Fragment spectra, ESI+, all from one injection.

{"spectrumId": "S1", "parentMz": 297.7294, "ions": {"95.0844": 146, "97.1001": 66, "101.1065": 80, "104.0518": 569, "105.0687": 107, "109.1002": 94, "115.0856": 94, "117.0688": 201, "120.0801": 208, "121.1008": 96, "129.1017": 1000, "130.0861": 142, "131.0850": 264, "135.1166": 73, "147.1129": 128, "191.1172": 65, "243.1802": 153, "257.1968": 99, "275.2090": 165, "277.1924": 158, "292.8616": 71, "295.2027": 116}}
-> By mass alone: 97.1001 C7H13+. Formula: undetermined. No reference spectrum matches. Elutes at 349 s.

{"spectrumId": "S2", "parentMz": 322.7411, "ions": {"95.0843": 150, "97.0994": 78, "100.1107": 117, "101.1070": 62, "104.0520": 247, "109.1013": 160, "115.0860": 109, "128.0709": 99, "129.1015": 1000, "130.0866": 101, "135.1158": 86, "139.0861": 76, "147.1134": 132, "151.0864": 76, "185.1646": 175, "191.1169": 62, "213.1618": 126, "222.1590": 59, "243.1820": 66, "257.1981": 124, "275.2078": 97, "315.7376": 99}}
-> By mass alone: 115.0860 C5H11N2O+, 109.1013 C8H13+, 101.1070 C5H13N2+, 100.1107 C6H14N+, 97.0994 C7H13+. Formula: undetermined. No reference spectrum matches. Elutes at 374 s.

{"spectrumId": "S3", "parentMz": 245.1816, "ions": {"95.0852": [430, "C7H11+"], "96.0797": [136, "C6H10N+"], "97.0637": [122, "C6H9O+"], "98.0590": [359, "C5H8NO+"], "99.0909": [103, "C5H11N2+"], "105.0691": [160, "C8H9+"], "109.0997": [157, "C8H13+"], "112.0759": [148, "C6H10NO+"], "120.0805": [284, "C8H10N+"], "123.0785": [108, "C8H11O+"], "128.1065": [108, "C7H14NO+"], "129.1016": [1000, "C6H13N2O+"], "130.0858": [251, "C6H12NO2+"], "135.0912": 244, "139.0856": 174, "140.1069": [164, "C8H14NO+"], "150.1180": 108, "154.0728": 115, "155.0783": 150, "205.1352": 141, "221.0932": 122, "241.1744": 120}}
-> Ion formula probably C12H25N2O3+. Another ion of the same compound would help confirm this. Elutes at 347 s.

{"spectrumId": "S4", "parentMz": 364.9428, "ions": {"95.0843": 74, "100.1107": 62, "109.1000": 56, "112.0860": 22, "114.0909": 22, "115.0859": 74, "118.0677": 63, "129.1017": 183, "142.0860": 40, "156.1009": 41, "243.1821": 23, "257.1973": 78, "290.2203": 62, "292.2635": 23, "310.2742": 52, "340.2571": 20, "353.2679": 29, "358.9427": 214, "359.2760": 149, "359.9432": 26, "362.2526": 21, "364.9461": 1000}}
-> By mass alone: 115.0859 C5H11N2O+, 100.1107 C6H14N+. Formula: undetermined. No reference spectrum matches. Elutes at 340 s.

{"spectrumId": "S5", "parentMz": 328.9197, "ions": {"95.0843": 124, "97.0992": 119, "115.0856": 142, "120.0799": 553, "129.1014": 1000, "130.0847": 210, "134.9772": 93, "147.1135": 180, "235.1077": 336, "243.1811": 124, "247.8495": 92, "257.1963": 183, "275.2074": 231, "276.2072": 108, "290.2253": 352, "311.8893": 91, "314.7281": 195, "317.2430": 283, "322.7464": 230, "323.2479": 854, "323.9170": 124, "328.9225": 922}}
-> By mass alone: 115.0856 C5H11N2O+, 97.0992 C7H13+. Formula: undetermined. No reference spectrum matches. Elutes at 371 s.

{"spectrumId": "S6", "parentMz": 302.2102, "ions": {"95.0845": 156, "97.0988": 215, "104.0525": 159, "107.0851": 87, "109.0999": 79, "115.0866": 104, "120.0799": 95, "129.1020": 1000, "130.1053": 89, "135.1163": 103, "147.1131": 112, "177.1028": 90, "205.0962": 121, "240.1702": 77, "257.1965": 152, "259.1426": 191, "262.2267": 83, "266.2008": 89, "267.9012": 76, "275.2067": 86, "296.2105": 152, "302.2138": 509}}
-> By mass alone: 115.0866 C5H11N2O+, 97.0988 C7H13+. Formula: undetermined. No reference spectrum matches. Elutes at 369 s.

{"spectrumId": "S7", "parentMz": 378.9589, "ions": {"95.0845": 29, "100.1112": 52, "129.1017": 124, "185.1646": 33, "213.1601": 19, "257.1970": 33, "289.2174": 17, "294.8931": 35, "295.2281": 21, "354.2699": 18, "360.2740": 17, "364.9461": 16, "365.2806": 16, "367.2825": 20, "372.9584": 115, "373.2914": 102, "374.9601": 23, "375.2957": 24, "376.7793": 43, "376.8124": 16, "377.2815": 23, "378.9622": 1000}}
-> By mass alone: 100.1112 C6H14N+. Formula: undetermined. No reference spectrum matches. Elutes at 378 s.

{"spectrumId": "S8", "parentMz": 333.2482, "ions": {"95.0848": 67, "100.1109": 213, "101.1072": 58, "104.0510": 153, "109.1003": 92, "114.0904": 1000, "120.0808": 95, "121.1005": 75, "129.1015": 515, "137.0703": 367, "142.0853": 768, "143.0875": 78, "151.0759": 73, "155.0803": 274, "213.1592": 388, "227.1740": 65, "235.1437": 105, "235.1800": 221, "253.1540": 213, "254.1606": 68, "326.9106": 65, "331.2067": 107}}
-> By mass alone: 101.1072 C5H13N2+, 100.1109 C6H14N+. Candidate ion formulas, none certain: C20H33N2O2+, score 0.08. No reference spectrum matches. Elutes at 348 s.

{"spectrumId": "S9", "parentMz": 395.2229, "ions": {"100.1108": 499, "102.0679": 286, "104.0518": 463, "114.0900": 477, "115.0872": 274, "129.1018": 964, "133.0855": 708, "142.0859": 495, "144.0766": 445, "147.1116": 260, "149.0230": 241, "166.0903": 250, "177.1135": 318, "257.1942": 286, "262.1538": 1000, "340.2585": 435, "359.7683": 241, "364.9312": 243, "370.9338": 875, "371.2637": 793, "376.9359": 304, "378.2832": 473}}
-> By mass alone: 115.0872 C5H11N2O+, 100.1108 C6H14N+. Formula: undetermined. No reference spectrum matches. Elutes at 333 s.

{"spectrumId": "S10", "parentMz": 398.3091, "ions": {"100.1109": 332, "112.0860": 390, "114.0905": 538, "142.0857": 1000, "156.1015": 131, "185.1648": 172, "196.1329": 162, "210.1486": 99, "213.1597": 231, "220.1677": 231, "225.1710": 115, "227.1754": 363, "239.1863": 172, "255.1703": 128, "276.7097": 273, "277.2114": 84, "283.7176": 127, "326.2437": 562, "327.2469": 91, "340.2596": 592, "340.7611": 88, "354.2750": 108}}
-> By mass alone: 100.1109 C6H14N+. Formula: undetermined. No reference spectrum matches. Elutes at 362 s.

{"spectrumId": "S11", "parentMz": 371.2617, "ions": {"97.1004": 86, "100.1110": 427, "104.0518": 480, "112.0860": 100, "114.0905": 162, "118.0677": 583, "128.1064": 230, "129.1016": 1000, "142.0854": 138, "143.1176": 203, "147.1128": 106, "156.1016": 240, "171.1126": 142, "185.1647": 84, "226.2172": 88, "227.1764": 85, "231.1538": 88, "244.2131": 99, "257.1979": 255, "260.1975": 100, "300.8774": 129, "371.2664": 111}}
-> By mass alone: 100.1110 C6H14N+, 97.1004 C7H13+. Formula: undetermined. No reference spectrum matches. Elutes at 348 s.

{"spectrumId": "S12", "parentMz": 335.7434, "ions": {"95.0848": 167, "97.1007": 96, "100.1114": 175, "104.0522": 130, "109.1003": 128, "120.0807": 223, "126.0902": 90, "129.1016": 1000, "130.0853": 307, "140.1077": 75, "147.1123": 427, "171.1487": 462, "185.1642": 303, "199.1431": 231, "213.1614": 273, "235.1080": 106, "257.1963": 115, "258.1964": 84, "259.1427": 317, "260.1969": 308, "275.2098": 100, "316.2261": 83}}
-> By mass alone: 100.1114 C6H14N+, 97.1007 C7H13+. Formula: undetermined. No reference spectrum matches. Elutes at 369 s.

{"spectrumId": "S13", "parentMz": 417.2362, "ions": {"95.0833": [244, "C7H11+"], "100.1109": [748, "C6H14N+"], "114.0897": [356, "C6H12NO+"], "124.0803": 223, "128.1075": [292, "C7H14NO+"], "129.1012": [739, "C6H13N2O+"], "133.0849": 855, "142.0859": [671, "C7H12NO2+"], "144.0762": 352, "149.0234": [1000, "C8H5O3+"], "156.1023": [355, "C8H14NO2+"], "166.0906": 418, "175.1189": 655, "177.1122": 368, "214.1810": [376, "C12H24NO2+"], "227.1768": 241, "242.1743": [222, "C13H24NO3+"], "340.2585": 287, "369.9513": 240, "385.2890": 238, "395.9513": 230, "403.2717": 411}}
-> C23H33N2O5+; most likely C23H32N2O5 as [M+H]+. No structure assigned. A better scan would help confirm this. Elutes at 338 s.

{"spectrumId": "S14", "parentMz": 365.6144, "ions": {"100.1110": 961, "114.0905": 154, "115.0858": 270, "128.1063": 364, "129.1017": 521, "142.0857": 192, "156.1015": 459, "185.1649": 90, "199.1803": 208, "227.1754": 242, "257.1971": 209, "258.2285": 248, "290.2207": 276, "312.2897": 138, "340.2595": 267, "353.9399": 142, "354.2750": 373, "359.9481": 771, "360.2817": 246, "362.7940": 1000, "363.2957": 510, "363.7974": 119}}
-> By mass alone: 115.0858 C5H11N2O+, 100.1110 C6H14N+. Formula: undetermined. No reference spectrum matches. Elutes at 361 s.

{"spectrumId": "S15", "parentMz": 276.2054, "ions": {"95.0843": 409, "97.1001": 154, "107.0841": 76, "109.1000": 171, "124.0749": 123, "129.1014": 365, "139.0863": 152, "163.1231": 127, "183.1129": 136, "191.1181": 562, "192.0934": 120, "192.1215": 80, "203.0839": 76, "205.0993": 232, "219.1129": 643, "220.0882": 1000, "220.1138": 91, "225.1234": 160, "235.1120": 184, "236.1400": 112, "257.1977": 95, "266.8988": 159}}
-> Ion formula probably C16H26N3O+. Much of the strong signal is not assigned to this ion. Elutes at 376 s.

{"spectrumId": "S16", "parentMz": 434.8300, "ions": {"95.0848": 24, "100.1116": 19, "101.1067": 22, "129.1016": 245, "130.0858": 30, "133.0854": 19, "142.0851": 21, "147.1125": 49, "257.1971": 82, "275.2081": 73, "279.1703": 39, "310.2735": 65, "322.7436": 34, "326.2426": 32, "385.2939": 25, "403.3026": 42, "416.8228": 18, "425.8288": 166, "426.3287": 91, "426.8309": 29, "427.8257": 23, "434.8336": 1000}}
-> By mass alone: 101.1067 C5H13N2+, 100.1116 C6H14N+. Formula: undetermined. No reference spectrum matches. Elutes at 373 s.

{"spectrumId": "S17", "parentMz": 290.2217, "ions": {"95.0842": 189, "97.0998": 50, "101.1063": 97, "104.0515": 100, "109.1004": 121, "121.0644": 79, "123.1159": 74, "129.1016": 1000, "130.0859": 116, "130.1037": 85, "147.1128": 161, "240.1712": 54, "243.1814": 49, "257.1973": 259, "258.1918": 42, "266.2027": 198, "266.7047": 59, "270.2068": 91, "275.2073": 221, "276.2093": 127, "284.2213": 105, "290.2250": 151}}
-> By mass alone: 101.1063 C5H13N2+. Candidate ion formulas, none certain: C17H28N3O+, score 0.15. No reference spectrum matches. Elutes at 373 s.

{"spectrumId": "S18", "parentMz": 388.2768, "ions": {"97.0997": [94, "C7H13+"], "100.1108": [487, "C6H14N+"], "112.0861": [150, "C5H10N3+"], "114.0905": [523, "C6H12NO+"], "125.0950": [96, "C8H13O+"], "128.1063": [295, "C7H14NO+"], "129.1019": [452, "C6H13N2O+"], "130.0858": [640, "C6H12NO2+"], "136.9735": 205, "142.0857": [375, "C7H12NO2+"], "147.1123": [964, "C6H15N2O2+"], "156.1016": [276, "C8H14NO2+"], "185.1652": [117, "C10H21N2O+"], "196.1695": [161, "C12H22NO+"], "213.1589": [97, "C11H21N2O2+"], "214.1801": [1000, "C12H24NO2+"], "215.1826": 141, "227.1768": [101, "C17H23+"], "242.1738": [94, "C13H24NO3+"], "340.2591": [142, "C18H34N3O3+ loss of CH4O2"], "371.3144": 69, "388.2809": [342, "C19H38N3O5+ (precursor)"]}}
-> C19H38N3O5+; most likely C19H37N3O5 as [M+H]+. No structure assigned. A better scan would help confirm this. Elutes at 336 s.
Candidates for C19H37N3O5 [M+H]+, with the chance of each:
  CCCCCC(O)CC(=O)NC(C(=O)NC(CCCCN)C(=O)O)C(C)C (in silico) 0.14
  other 0.86

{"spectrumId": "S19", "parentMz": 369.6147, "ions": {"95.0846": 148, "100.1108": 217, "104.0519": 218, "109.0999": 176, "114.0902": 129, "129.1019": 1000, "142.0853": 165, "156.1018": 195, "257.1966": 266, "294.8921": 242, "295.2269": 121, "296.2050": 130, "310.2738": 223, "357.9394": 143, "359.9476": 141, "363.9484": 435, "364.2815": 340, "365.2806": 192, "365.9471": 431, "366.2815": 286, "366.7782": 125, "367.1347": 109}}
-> By mass alone: 100.1108 C6H14N+. Formula: undetermined. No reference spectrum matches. Elutes at 341 s.

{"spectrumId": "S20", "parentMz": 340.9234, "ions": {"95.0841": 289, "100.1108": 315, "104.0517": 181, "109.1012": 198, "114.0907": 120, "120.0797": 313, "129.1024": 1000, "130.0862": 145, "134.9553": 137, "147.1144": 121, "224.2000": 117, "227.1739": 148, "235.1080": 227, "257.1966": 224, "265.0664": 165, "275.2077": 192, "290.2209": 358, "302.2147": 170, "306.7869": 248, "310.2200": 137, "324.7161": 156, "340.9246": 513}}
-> By mass alone: 109.1012 C8H13+, 100.1108 C6H14N+. Formula: undetermined. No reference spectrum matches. Elutes at 363 s.

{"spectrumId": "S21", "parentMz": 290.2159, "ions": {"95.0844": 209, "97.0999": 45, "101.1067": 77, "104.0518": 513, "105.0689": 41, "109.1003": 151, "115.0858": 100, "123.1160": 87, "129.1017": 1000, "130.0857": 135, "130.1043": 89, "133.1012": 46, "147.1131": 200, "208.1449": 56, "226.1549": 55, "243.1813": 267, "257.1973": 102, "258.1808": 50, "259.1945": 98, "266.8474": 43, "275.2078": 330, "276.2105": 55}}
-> By mass alone: 115.0858 C5H11N2O+, 101.1067 C5H13N2+. Formula: undetermined. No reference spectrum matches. Elutes at 363 s.

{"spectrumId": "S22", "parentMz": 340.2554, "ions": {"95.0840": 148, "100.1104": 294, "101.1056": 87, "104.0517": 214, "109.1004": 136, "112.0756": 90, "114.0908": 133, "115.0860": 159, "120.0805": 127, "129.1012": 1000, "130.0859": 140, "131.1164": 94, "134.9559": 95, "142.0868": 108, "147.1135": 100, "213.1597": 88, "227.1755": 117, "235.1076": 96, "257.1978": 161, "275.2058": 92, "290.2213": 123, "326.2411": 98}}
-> By mass alone: 115.0860 C5H11N2O+, 101.1056 C5H13N2+, 100.1104 C6H14N+. Formula: undetermined. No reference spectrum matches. Elutes at 360 s.

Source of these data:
Organism: Photorhabdus or Xenorhabdus
Acquired on: impact
Preparation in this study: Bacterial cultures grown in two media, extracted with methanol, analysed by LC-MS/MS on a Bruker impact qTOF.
Material: bacterial culture extract
Extract: methanol
Method: Bruker impact qTOF LC-MS/MS
Data set: PhotoXeno Thai screen
Tags: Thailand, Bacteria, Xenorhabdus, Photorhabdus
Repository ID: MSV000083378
